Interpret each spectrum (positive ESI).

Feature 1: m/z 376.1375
strong (>30%): 244.0958 [C14H14NO3+] 376.1370 [precursor]
medium (5-30%): 267.9897 316.1173 [C17H18NO5+ (loss of C2H4O2)]
weak (<5%): 70.0658 72.0814 [C4H10N+] 84.0810 86.0969 112.0505 120.0802 140.0351 165.0544 [C9H9O3+] 183.0962 208.0594 242.0816 245.0993 285.9996 287.0031
Ion formula probably C19H22NO7+. Confidence 0.73. RT = 7.7 min

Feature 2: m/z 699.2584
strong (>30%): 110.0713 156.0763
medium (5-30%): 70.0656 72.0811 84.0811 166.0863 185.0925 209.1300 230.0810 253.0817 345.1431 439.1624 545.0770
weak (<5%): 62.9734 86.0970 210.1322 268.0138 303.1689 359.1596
Fragments with one fitting formula: 156.0763 C6H10N3O2+, 84.0811 C5H10N+, 72.0811 C4H10N+, 70.0656 C4H8N+. RT = 7.7 min

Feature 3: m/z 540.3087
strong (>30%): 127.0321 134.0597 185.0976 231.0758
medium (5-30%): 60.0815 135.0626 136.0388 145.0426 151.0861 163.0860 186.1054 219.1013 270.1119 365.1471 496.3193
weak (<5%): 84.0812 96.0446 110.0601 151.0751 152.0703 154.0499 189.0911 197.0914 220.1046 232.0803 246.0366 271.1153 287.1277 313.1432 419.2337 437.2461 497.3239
Losses from the precursor: CO2 to 496.3193. Fragments with one fitting formula: 60.0815 C3H10N+. RT = 7.7 min

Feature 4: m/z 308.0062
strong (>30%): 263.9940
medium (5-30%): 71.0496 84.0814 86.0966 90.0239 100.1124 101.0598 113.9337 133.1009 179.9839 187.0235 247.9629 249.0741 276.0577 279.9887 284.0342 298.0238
Fragments with one fitting formula: 101.0598 C5H9O2+, 100.1124 C6H14N+, 86.0966 C5H12N+, 84.0814 C5H10N+, 71.0496 C4H7O+. RT = 7.6 min

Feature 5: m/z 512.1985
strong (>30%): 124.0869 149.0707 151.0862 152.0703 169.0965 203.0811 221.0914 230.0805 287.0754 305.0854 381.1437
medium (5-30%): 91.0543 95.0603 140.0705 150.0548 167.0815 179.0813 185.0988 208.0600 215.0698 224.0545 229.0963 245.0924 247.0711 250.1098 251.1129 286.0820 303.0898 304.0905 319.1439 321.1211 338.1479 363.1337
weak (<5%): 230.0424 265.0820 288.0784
Fragments with one fitting formula: 167.0815 C8H11N2O2+, 140.0705 C7H10NO2+, 95.0603 C5H7N2+, 91.0543 C7H7+. RT = 7.6 min

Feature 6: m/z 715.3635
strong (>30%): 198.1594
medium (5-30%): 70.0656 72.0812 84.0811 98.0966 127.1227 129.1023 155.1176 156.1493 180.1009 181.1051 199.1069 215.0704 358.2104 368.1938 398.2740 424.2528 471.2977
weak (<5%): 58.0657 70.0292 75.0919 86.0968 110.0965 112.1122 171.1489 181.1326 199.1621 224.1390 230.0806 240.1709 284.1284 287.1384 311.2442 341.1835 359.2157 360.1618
Fragments with one fitting formula: 156.1493 C8H18N3+, 129.1023 C6H13N2O+, 127.1227 C7H15N2+, 98.0966 C6H12N+, 84.0811 C5H10N+, 72.0812 C4H10N+, 70.0656 C4H8N+. RT = 7.7 min

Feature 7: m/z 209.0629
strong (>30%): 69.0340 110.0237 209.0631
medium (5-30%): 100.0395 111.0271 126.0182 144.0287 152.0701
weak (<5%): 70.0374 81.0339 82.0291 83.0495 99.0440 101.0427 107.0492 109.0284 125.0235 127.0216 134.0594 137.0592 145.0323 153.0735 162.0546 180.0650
The ion is C10H10NO4+. The selected precursor is its M+1 isotope peak. Confidence 0.92. RT = 7.6 min

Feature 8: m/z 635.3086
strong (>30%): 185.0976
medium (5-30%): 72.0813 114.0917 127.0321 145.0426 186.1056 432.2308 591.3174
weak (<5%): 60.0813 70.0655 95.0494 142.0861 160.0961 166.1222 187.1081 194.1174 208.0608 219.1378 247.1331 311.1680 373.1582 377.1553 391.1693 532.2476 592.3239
Fragments with one fitting formula: 114.0917 C6H12NO+, 72.0813 C4H10N+. RT = 7.6 min

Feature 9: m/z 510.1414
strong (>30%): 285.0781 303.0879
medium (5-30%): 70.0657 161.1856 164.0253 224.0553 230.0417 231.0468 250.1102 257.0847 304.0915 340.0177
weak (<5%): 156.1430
Fragments with one fitting formula: 70.0657 C4H8N+. Formula candidates: C23H28NO10S+ 0.35. RT = 7.6 min

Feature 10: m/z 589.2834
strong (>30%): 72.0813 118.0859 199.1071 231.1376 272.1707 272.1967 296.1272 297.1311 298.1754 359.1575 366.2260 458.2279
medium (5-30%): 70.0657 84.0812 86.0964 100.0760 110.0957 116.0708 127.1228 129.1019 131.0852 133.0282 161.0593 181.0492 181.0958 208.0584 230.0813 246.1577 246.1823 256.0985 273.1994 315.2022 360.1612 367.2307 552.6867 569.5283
Fragments with one fitting formula: 131.0852 C10H11+, 127.1228 C7H15N2+, 118.0859 C5H12NO2+, 116.0708 C5H10NO2+, 110.0957 C7H12N+, 100.0760 C5H10NO+, 86.0964 C5H12N+, 84.0812 C5H10N+, 72.0813 C4H10N+, 70.0657 C4H8N+. RT = 7.6 min

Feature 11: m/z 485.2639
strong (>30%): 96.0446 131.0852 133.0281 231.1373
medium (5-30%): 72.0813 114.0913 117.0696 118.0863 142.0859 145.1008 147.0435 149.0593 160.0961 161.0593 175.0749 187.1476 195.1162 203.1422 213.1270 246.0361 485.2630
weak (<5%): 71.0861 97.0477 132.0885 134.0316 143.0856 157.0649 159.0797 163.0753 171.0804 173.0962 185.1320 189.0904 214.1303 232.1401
Fragments with one fitting formula: 145.1008 C11H13+, 131.0852 C10H11+, 118.0863 C5H12NO2+, 117.0696 C9H9+, 114.0913 C6H12NO+, 96.0446 C5H6NO+, 72.0813 C4H10N+. Formula candidates: C27H37N2O6+ 0.22. RT = 7.7 min

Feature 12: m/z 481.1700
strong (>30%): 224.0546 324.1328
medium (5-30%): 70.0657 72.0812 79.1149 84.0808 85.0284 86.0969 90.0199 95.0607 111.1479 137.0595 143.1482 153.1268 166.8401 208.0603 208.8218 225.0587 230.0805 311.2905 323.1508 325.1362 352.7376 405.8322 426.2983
Fragments with one fitting formula: 95.0607 C5H7N2+, 86.0969 C5H12N+, 85.0284 C4H5O2+, 84.0808 C5H10N+, 72.0812 C4H10N+, 70.0657 C4H8N+. Formula candidates: C24H25N4O7+ 0.09. RT = 7.6 min

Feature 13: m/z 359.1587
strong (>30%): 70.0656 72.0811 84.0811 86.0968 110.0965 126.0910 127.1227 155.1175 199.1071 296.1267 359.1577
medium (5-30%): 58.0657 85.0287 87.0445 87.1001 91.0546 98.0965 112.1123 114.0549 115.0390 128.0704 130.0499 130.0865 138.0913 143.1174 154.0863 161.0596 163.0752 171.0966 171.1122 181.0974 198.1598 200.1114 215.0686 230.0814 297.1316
Formula candidates: C19H23N2O5+ 0.70. The first would be C19H22N2O5 as [M+H]+. Assuming C19H23N2O5+: peaks explained: 296.1267 C18H18NO3+, 230.0814 C13H12NO3+, 199.1071 C9H15N2O3+, 181.0974 C9H13N2O2+, 171.1122 C8H15N2O2+, 163.0752 C10H11O2+, 161.0596 C10H9O2+, 155.1175 C8H15N2O+, 154.0863 C8H12NO2+, 143.1174 C7H15N2O+, 138.0913 C8H12NO+, 130.0865 C6H12NO2+, 130.0499 C5H8NO3+, 128.0704 C6H10NO2+, 127.1227 C7H15N2+, 126.0910 C7H12NO+, 115.0390 C5H7O3+, 114.0549 C5H8NO2+, 112.1123 C7H14N+, 110.0965 C7H12N+, 98.0965 C6H12N+, 91.0546 C7H7+, 87.0445 C4H7O2+, 86.0968 C5H12N+, 85.0287 C4H5O2+, 84.0811 C5H10N+, 72.0811 C4H10N+, 70.0656 C4H8N+, 58.0657 C3H8N+. RT = 7.7 min

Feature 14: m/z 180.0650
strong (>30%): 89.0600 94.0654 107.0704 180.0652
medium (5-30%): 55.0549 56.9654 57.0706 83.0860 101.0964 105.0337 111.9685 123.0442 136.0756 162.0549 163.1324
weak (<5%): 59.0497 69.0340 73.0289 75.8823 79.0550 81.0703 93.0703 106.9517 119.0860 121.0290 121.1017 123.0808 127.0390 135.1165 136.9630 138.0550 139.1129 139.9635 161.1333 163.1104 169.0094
C9H10NO3+; most likely C9H9NO3 as [M+H]+. No structure assigned. RT = 7.7 min

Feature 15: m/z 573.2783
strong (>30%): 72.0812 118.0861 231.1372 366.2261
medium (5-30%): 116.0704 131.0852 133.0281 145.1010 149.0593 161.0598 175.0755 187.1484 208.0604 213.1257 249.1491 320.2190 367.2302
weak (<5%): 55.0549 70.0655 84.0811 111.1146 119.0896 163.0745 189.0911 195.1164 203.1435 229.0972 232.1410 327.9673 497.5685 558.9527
Fragments with one fitting formula: 145.1010 C11H13+, 131.0852 C10H11+, 118.0861 C5H12NO2+, 116.0704 C5H10NO2+, 72.0812 C4H10N+. Formula candidates: C30H41N2O9+ 0.24. RT = 7.6 min

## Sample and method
Listed for the study as a whole: Bacteria, Fungi
Instrument: Q Exactive Plus
Preparation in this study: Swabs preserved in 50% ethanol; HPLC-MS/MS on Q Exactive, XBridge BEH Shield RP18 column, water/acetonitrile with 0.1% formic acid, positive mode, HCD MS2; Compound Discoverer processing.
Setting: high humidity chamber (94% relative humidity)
Material: building material coupon swab
Data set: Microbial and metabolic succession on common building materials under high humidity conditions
